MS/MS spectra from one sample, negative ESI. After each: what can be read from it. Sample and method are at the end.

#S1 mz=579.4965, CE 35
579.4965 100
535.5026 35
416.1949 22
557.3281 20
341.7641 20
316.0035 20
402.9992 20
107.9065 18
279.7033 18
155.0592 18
Ion formula probably C36H67O5-. A better scan would help confirm this. Observed at 3.9 min.

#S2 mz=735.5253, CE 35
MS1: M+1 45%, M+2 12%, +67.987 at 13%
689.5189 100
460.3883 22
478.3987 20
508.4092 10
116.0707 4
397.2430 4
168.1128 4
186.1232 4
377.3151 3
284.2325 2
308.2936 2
Mass differences fit CH2O2 to 689.5189. Ranked ion formulas (unconfirmed): C40H71N4O8- (90% of fragment height). If C40H71N4O8-: main product ions: 689.5189 C39H69N4O6-, 508.4092 C29H54N3O4-, 478.3987 C28H52N3O3-, 460.3883 C28H50N3O2-, 397.2430 C19H33N4O5-, 168.1128 C8H14N3O-, 116.0707 C5H10NO2-. Observed at 3.9 min.

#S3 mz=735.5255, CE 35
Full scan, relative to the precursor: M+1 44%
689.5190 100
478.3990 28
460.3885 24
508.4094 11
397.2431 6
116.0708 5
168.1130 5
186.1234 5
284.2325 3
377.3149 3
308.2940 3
Mass differences fit CH2O2 to 689.5190. Ranked ion formulas (unconfirmed): C40H71N4O8- (100% of fragment height). If C40H71N4O8-: main product ions: 689.5190 C39H69N4O6-, 508.4094 C29H54N3O4-, 478.3990 C28H52N3O3-, 460.3885 C28H50N3O2-, 397.2431 C19H33N4O5-, 186.1234 C8H16N3O2-, 168.1130 C8H14N3O-, 116.0708 C5H10NO2-. Observed at 4.0 min.

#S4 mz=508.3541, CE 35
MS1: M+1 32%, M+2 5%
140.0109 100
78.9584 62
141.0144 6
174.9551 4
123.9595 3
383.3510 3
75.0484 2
[M-H]- of C29H52NO4P; a weak lead is CC(C)CCCC(C)C1CCC2C3CC=C4CC(OP(=O)(O)OCCN)CCC4(C)C3CCC12C or something close to it. Observed at 3.9 min.
Annotated peaks: 140.0109 = C2H7NO4P-; 78.9584 = O3P-
Chance of each structure for C29H52NO4P [M-H]-: CC(C)CCCC(C)C1CCC2C3CC=C4CC(OP(=O)(O)OCCN)CCC4(C)C3CCC12C (33%); something else (67%)

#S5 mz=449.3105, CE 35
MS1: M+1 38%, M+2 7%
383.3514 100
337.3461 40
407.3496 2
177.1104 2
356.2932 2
Ranked ion formulas (unconfirmed): C24H49O3S2- (69% of fragment height). Observed at 3.9 min.

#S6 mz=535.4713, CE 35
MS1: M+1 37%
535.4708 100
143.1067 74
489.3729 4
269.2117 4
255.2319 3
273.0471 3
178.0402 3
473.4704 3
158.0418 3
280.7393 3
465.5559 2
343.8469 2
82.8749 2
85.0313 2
Ion C34H63O4-, likely [M-H]- of C34H64O4; structure open. Observed at 3.9 min.
Annotated peaks: 535.4708 = C34H63O4- precursor; 269.2117 = C16H29O3-; 255.2319 = C16H31O2-; 143.1067 = C8H15O2-
Chance of each structure for C34H64O4 [M-H]-: 9-octanoyloxyhexacos-15-enoic acid, CCCCCCCCCCC=CCCCCCC(CCCCCCCC(=O)O)OC(=O)CCCCCCC (46%); 18-hexadecanoyloxyoctadec-9-enoic acid, CCCCCCCCCCCCCCCC(=O)OCCCCCCCCC=CCCCCCCCC(=O)O (3%); something else (51%)

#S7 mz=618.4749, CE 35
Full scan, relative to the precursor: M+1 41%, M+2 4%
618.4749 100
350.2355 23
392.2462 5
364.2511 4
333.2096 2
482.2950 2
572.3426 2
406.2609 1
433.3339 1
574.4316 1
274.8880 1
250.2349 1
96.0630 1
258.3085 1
Ion formula probably C34H68NO6S-. Likely class: Fatty Acyls. Observed at 4.0 min.
Annotated peaks: 618.4749 = C34H68NO6S- precursor; 406.2609 = C20H40NO5S-; 392.2462 = C19H38NO5S-; 364.2511 = C18H38NO4S-; 350.2355 = C17H36NO4S-; 333.2096 = C17H33O4S-

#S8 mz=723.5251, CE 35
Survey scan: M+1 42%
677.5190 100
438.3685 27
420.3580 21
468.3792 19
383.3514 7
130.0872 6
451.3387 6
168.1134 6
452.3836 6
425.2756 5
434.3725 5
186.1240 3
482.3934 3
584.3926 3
Mass differences fit CH2O2 to 677.5190. Ranked ion formulas (unconfirmed): C39H71N4O8- (87% of fragment height). If C39H71N4O8-: fragment formulas: 677.5190 C38H69N4O6-, 468.3792 C26H50N3O4-, 452.3836 C26H50N3O3-, 438.3685 C25H48N3O3-, 434.3725 C26H48N3O2-, 425.2756 C21H37N4O5-, 420.3580 C25H46N3O2-, 383.3514 C24H47O3-, 168.1134 C8H14N3O-, 130.0872 C6H12NO2-. Observed at 3.9 min.

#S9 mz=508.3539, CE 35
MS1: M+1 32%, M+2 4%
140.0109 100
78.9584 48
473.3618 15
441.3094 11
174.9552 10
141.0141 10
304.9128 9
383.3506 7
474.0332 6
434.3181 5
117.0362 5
[M-H]- of C29H52NO4P; a weak lead is CC(C)CCCC(C)C1CCC2C3CC=C4CC(OP(=O)(O)OCCN)CCC4(C)C3CCC12C or something close to it. Observed at 4.0 min.
Annotated peaks: 140.0109 = C2H7NO4P-; 78.9584 = O3P-
Chance of each structure for C29H52NO4P [M-H]-: CC(C)CCCC(C)C1CCC2C3CC=C4CC(OP(=O)(O)OCCN)CCC4(C)C3CCC12C (32%); something else (68%)

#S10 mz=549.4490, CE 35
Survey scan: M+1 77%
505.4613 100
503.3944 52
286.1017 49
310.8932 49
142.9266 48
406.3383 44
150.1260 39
The ion is C34H61O5-. A better scan would help confirm this. Some main peaks are unassigned, so the spectrum may be mixed. Observed at 3.9 min.

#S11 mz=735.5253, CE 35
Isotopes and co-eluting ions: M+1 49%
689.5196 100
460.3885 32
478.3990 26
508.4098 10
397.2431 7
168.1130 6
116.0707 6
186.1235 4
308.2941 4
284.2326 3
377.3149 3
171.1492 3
Mass differences fit CH2O2 to 689.5196. Ranked ion formulas (unconfirmed): C40H71N4O8- (100% of fragment height). If C40H71N4O8-: fragments: 689.5196 C39H69N4O6-, 508.4098 C29H54N3O4-, 478.3990 C28H52N3O3-, 460.3885 C28H50N3O2-, 397.2431 C19H33N4O5-, 308.2941 C20H38NO-, 186.1235 C8H16N3O2-, 168.1130 C8H14N3O-, 116.0707 C5H10NO2-. Observed at 4.0 min.

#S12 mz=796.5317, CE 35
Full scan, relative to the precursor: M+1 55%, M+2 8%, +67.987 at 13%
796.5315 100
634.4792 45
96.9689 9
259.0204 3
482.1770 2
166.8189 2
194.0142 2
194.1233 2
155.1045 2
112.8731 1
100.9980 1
Ion C40H79NO12P-, likely [M-H]- of C40H80NO12P; structure open. Likely class: Sphingolipids. Observed at 4.0 min.
Annotated peaks: 796.5315 = C40H79NO12P- precursor; 634.4792 = C34H69NO7P-; 259.0204 = C6H12O9P-; 96.9689 = H2O4P-

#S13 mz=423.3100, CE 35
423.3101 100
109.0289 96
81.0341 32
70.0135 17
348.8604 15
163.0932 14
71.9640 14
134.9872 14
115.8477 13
Ion formula probably C25H43O5-. Observed at 4.0 min.
Annotated peaks: 423.3101 = C25H43O5- precursor; 109.0289 = C6H5O2-; 81.0341 = C5H5O-

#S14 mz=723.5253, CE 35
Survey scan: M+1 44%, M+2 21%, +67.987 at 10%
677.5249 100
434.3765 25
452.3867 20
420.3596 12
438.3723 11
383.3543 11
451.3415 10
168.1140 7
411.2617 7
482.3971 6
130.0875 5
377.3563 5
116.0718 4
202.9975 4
Ion formula probably C39H71N4O8-. Observed at 4.0 min.

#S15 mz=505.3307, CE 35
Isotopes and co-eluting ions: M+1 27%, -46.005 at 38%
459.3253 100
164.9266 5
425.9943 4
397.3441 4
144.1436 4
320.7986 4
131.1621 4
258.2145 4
Ion formula probably C33H45O4-. A better scan would help confirm this. Observed at 3.9 min.
Annotated peaks: 459.3253 = C32H43O2-

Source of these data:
Organism or sample type: Homo sapiens
MS platform: Obitrap ID-X Tribrid
Run details: time: 872 days post-mortem; clinical group: deceased body donor; decomposition stage: Skeletonised; material: tibial bone; method: HILIC, negative ESI, metabolomics
Project: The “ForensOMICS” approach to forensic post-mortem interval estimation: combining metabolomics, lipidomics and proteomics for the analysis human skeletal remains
